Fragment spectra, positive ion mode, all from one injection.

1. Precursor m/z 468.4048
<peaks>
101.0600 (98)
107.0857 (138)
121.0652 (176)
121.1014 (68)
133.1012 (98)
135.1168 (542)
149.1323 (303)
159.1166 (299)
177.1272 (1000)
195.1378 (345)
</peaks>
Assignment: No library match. No formula scored well. Small ions: 159.1166 C12H15+, 149.1323 C11H17+, 135.1168 C10H15+, 133.1012 C10H13+, 121.1014 C9H13+, 121.0652 C8H9O+, 107.0857 C8H11+, 101.0600 C5H9O2+. Retention time: 485 s.

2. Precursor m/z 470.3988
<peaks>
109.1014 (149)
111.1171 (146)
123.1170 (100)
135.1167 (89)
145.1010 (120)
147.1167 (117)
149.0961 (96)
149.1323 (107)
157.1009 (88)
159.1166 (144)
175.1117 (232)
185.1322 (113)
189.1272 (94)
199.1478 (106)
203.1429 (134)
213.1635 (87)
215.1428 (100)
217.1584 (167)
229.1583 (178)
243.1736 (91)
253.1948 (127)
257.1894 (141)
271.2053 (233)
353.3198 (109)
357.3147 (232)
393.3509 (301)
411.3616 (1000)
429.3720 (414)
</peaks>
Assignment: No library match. No formula scored well. Small ions: 159.1166 C12H15+, 157.1009 C12H13+, 149.1323 C11H17+, 149.0961 C10H13O+, 147.1167 C11H15+, 145.1010 C11H13+, 135.1167 C10H15+, 123.1170 C9H15+, 111.1171 C8H15+, 109.1014 C8H13+. Retention time: 480 s.

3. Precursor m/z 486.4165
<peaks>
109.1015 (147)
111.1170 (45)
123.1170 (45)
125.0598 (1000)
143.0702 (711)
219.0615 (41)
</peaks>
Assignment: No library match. No formula scored well. Small ions: 143.0702 C7H11O3+, 125.0598 C7H9O2+, 109.1015 C8H13+. Retention time: 489 s.

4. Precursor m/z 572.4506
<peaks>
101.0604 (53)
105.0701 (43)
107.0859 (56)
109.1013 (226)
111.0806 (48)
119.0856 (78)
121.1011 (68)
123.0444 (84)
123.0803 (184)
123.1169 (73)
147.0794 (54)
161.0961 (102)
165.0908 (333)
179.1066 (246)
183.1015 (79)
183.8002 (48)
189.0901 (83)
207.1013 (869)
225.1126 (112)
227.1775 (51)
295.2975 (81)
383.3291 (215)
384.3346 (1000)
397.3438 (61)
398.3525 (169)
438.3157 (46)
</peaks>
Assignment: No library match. No formula scored well. Small ions: 123.1169 C9H15+, 123.0444 C7H7O2+, 121.1011 C9H13+, 119.0856 C9H11+, 109.1013 C8H13+, 107.0859 C8H11+, 101.0604 C5H9O2+. Retention time: 483 s.

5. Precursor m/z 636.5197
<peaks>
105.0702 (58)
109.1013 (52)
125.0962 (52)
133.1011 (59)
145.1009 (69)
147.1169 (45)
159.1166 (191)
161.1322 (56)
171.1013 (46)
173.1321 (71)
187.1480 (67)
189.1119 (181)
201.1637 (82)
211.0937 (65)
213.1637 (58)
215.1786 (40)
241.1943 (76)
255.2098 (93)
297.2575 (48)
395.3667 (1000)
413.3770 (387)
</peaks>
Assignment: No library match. No formula scored well. Small ions: 173.1321 C13H17+, 161.1322 C12H17+, 159.1166 C12H15+, 145.1009 C11H13+, 133.1011 C10H13+, 125.0962 C8H13O+, 109.1013 C8H13+, 105.0702 C8H9+. Retention time: 483 s.

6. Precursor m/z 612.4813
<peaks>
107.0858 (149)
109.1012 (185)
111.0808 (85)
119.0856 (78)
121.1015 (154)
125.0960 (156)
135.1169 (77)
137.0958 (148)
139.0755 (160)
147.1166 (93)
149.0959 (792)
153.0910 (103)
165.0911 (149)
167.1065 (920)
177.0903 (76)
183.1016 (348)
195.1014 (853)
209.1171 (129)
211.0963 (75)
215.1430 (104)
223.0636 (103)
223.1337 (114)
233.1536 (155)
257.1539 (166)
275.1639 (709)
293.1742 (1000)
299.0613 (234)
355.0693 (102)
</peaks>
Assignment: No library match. No formula scored well. Small ions: 147.1166 C11H15+, 135.1169 C10H15+, 121.1015 C9H13+, 119.0856 C9H11+, 111.0808 C7H11O+, 109.1012 C8H13+, 107.0858 C8H11+. Retention time: 487 s.

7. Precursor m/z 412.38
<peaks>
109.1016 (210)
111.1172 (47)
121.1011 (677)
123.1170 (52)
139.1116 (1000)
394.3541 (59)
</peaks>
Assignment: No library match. No formula scored well. Small ions: 123.1170 C9H15+, 121.1011 C9H13+, 109.1016 C8H13+. Retention time: 481 s.

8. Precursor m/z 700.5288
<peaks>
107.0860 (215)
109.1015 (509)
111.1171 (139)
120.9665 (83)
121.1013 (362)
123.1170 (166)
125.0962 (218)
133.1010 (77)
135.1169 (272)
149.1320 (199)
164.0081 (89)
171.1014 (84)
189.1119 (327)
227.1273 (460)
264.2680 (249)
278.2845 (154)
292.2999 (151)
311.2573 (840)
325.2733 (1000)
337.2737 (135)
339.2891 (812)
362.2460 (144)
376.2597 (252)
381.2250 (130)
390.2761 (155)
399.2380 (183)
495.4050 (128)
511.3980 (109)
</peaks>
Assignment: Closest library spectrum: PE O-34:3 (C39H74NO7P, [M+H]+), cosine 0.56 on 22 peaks; too weak to name it. No formula scored well. Small ions: 149.1320 C11H17+, 135.1169 C10H15+, 133.1010 C10H13+, 125.0962 C8H13O+, 123.1170 C9H15+, 121.1013 C9H13+, 111.1171 C8H15+, 109.1015 C8H13+, 107.0860 C8H11+. Retention time: 491 s.

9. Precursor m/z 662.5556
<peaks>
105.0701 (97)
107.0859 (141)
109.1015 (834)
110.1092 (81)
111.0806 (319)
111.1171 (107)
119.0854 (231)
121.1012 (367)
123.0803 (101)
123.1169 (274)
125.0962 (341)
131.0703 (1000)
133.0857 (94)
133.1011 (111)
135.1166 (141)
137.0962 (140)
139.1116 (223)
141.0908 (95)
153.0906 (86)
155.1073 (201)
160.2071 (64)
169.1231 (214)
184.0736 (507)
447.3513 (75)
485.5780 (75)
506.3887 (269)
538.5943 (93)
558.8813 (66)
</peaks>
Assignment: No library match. No formula scored well. Small ions: 169.1231 C10H17O2+, 155.1073 C9H15O2+, 137.0962 C9H13O+, 135.1166 C10H15+, 133.1011 C10H13+, 131.0703 C6H11O3+, 125.0962 C8H13O+, 123.1169 C9H15+, 121.1012 C9H13+, 119.0854 C9H11+, 111.1171 C8H15+, 111.0806 C7H11O+, 109.1015 C8H13+, 107.0859 C8H11+, 105.0701 C8H9+. Retention time: 489 s.

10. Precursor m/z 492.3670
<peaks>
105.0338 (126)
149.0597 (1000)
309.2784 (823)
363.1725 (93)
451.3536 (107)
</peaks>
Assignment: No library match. No formula scored well. Retention time: 480 s.

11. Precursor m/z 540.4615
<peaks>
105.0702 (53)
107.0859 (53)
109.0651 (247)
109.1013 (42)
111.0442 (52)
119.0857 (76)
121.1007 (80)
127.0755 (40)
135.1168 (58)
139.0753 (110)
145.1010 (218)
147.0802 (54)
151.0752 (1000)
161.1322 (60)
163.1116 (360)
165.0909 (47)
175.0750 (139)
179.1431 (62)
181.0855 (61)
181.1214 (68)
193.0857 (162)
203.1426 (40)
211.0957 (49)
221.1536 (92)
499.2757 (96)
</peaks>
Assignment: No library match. No formula scored well. Small ions: 161.1322 C12H17+, 145.1010 C11H13+, 135.1168 C10H15+, 121.1007 C9H13+, 119.0857 C9H11+, 111.0442 C6H7O2+, 109.0651 C7H9O+, 107.0859 C8H11+, 105.0702 C8H9+. Retention time: 487 s.

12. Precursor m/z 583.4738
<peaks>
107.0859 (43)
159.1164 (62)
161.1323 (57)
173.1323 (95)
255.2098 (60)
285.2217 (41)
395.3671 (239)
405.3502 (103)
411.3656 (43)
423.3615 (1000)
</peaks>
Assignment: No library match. No formula scored well. Small ions: 173.1323 C13H17+, 161.1323 C12H17+, 159.1164 C12H15+. Retention time: 485 s.

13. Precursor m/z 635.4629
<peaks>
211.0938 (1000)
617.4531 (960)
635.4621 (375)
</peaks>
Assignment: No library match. No formula scored well. Retention time: 489 s.

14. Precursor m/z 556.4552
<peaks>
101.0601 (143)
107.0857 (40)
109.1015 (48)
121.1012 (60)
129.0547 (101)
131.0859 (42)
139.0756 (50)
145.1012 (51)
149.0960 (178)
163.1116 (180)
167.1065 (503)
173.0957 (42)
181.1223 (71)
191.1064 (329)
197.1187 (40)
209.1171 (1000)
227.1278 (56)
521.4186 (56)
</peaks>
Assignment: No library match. No formula scored well. Small ions: 145.1012 C11H13+, 129.0547 C6H9O3+, 121.1012 C9H13+, 101.0601 C5H9O2+. Retention time: 489 s.

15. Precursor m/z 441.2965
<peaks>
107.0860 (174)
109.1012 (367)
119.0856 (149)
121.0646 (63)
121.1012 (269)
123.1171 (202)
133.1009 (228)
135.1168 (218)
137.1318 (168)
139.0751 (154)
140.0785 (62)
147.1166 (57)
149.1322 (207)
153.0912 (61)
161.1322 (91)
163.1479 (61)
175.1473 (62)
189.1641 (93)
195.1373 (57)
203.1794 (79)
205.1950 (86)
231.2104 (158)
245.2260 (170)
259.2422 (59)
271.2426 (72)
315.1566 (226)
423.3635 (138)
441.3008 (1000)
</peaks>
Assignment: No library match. No formula scored well. Small ions: 163.1479 C12H19+, 161.1322 C12H17+, 149.1322 C11H17+, 147.1166 C11H15+, 137.1318 C10H17+, 135.1168 C10H15+, 133.1009 C10H13+, 123.1171 C9H15+, 121.1012 C9H13+, 119.0856 C9H11+, 109.1012 C8H13+, 107.0860 C8H11+. Retention time: 482 s.

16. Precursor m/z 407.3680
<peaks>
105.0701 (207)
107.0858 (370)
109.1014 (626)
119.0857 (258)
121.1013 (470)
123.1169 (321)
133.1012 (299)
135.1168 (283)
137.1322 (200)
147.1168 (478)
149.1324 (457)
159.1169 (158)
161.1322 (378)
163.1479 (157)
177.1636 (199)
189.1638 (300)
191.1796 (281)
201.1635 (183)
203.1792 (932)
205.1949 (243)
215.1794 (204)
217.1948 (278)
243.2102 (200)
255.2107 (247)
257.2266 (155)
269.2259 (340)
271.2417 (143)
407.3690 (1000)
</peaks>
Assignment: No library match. No formula scored well. Small ions: 163.1479 C12H19+, 161.1322 C12H17+, 159.1169 C12H15+, 149.1324 C11H17+, 147.1168 C11H15+, 137.1322 C10H17+, 135.1168 C10H15+, 133.1012 C10H13+, 123.1169 C9H15+, 121.1013 C9H13+, 119.0857 C9H11+, 109.1014 C8H13+, 107.0858 C8H11+, 105.0701 C8H9+. Retention time: 487 s.

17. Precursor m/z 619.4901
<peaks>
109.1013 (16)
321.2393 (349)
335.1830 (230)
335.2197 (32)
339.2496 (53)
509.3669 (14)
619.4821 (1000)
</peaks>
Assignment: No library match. No formula scored well. Retention time: 482 s.

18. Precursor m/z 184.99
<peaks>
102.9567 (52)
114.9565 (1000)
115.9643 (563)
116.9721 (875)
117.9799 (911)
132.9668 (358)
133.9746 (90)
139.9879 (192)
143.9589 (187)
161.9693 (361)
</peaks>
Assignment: Likely inorganic or metal-containing ion. Confidence 0.80. Retention time: 488 s.

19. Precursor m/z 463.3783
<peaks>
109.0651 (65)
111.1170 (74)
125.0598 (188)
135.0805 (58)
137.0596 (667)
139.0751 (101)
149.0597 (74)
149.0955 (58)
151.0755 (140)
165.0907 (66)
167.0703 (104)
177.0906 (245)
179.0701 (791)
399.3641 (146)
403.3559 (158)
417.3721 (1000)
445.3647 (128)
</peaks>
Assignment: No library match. No formula scored well. Small ions: 135.0805 C9H11O+, 125.0598 C7H9O2+, 111.1170 C8H15+, 109.0651 C7H9O+. Retention time: 490 s.

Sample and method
The study covers: Homo sapiens, Felis catus
MS platform: qExactive
Method: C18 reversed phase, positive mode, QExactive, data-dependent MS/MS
Extract: 70% methanol swab extract
Title: Fermentation Festival Samples GNPS
